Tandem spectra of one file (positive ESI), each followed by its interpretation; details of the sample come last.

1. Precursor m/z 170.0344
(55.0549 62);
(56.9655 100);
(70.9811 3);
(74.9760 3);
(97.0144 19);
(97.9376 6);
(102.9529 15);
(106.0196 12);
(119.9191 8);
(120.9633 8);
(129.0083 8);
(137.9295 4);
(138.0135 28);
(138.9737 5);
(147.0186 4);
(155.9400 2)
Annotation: Precursor loses CH2O2 + H2O to 106.0196. RT 468 s.

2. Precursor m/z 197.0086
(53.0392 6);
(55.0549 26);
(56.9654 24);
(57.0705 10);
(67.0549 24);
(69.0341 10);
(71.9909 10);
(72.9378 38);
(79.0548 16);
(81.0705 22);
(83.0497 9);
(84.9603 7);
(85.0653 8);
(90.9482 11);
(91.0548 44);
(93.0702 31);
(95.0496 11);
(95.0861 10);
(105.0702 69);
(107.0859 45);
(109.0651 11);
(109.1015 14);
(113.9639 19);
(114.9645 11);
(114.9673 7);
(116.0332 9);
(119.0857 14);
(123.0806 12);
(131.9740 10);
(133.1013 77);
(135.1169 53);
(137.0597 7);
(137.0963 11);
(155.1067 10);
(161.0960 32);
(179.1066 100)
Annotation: No confident match or formula. RT 469 s.

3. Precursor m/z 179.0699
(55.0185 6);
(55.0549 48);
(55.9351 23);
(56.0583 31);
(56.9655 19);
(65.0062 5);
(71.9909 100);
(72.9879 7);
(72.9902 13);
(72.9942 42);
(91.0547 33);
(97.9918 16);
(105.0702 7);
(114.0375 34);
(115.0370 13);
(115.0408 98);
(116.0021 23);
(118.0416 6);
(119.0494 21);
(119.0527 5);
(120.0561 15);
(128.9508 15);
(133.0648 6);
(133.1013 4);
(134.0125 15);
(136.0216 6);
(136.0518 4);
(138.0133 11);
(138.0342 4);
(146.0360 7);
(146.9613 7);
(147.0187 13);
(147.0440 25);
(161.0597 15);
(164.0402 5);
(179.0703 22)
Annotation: C10H11O3+; most likely C10H10O3 as [M+H]+. No structure assigned. Some main peaks are unassigned, so the spectrum may be mixed. RT 467 s.

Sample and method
Organism: Arabidopsis thaliana
Acquired on: Q Exactive
Time: 0 h after wounding
Genotype: wild type (Col)
Treatment: wounding
Setting: far-red enriched light
Material: leaves
Method: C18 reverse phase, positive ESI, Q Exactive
Extract: methanol-water (1:1)
Dataset: Athaliana WT mutant 0-6h positive mode
Accession: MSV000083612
